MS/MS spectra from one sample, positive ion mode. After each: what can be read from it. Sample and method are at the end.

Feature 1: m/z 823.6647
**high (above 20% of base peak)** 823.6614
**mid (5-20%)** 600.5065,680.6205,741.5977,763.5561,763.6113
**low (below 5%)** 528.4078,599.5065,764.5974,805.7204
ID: Best ion formula, uncertain: C46H93N2NaO6P+. (p = 0.59). RT 9.1 min.
Assigned peaks: m/z 823.6614 C46H93N2NaO6P+ (precursor); m/z 764.5974 C43H84NNaO6P+ (C3H9N lost); m/z 763.6113 C43H85N2NaO5P+ (C3H8O lost); m/z 600.5065 C33H72NNaO4P+

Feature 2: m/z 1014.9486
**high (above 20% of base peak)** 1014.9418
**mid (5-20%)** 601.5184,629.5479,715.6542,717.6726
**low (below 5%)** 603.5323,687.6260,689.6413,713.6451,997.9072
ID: The ion is C65H124NO6+. Likely class: Glycerolipids. (p = 0.99). RT 11.5 min.
Assigned peaks: m/z 1014.9418 C65H124NO6+ (precursor); m/z 717.6726 C47H89O4+; m/z 713.6451 C47H85O4+; m/z 689.6413 C45H85O4+; m/z 687.6260 C45H83O4+; m/z 629.5479 C41H73O4+; m/z 603.5323 C39H71O4+; m/z 601.5184 C39H69O4+

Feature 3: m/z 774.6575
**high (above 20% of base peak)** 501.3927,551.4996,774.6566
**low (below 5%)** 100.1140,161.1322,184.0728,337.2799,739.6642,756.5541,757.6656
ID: Best ion formula, uncertain: C46H89NNaO6+. This ion alone may not settle the call. (p = 0.86). RT 9.6 min.
Assigned peaks: m/z 774.6566 C46H89NNaO6+ (precursor); m/z 501.3927 C30H54NaO4+

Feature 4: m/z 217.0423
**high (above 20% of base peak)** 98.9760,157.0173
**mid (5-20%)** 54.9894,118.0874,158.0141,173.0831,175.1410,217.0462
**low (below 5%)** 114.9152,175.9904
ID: Reads as iron adduct ion (FeC10H13N2+). (p = 0.71). RT 18.1 min.

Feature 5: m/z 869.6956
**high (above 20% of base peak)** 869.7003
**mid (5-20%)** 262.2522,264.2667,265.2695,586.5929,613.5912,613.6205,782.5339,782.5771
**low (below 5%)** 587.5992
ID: The ion is C53H98KO6+. This ion alone may not settle the call. RT 10.4 min.

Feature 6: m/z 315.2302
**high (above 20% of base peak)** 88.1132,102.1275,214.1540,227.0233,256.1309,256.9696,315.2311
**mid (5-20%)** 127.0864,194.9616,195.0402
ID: By mass alone: 102.1275 C6H16N+. RT 17.6 min.

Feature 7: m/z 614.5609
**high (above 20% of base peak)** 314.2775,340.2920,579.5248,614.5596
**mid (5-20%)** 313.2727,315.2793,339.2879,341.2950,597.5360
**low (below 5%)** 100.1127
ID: The ion is C37H74NO5+. Likely class: Glycerolipids. The selected precursor is its M+2 isotope peak. (p = 0.93). RT 7.9 min.

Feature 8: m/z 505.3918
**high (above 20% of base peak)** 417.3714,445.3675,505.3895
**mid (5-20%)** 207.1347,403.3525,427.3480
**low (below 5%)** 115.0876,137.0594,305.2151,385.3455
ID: Best ion formula, uncertain: C31H53O5+. This scan alone may not settle the call. (p = 0.50). RT 4.7 min.
Assigned peaks: m/z 505.3895 C31H53O5+ (precursor); m/z 445.3675 C29H49O3+ (C2H4O2 lost); m/z 417.3714 C28H49O2+ (C3H4O3 lost); m/z 385.3455 C27H45O+; m/z 137.0594 C8H9O2+

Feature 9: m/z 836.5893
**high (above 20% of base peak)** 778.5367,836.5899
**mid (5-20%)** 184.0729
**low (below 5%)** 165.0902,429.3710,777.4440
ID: Best ion formula, uncertain: C44H84NO13+. The selected precursor is its M+2 isotope peak. RT 5.4 min.

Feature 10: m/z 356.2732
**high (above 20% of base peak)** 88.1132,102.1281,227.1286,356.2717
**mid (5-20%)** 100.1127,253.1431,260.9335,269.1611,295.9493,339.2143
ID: By mass alone: 102.1281 C6H16N+, 100.1127 C6H14N+. RT 14.2 min.

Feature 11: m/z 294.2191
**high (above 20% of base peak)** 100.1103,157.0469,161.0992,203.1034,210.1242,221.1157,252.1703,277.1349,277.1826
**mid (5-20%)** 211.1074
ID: Unassigned. RT 17.9 min.

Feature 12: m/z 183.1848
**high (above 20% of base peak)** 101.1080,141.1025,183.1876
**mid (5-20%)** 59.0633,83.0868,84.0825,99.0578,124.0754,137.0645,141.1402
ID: By mass alone: 101.1080 C5H13N2+. RT 11.2 min.

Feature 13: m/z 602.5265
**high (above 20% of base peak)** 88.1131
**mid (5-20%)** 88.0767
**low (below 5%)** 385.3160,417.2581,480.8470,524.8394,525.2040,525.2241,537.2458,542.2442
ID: By mass alone: 88.1131 C5H14N+, 88.0767 C4H10NO+. Ranked ion formulas (unconfirmed): C42H68NO+ (47% of fragment height); C35H73NO4P+ (53% of fragment height). RT 17.3 min.

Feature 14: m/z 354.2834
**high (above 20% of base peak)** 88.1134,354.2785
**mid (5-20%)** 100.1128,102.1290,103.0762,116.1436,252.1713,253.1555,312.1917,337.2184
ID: By mass alone: 116.1436 C7H18N+, 103.0762 C5H11O2+, 100.1128 C6H14N+. RT 14.1 min.

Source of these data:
Run type: pooled QC
Method: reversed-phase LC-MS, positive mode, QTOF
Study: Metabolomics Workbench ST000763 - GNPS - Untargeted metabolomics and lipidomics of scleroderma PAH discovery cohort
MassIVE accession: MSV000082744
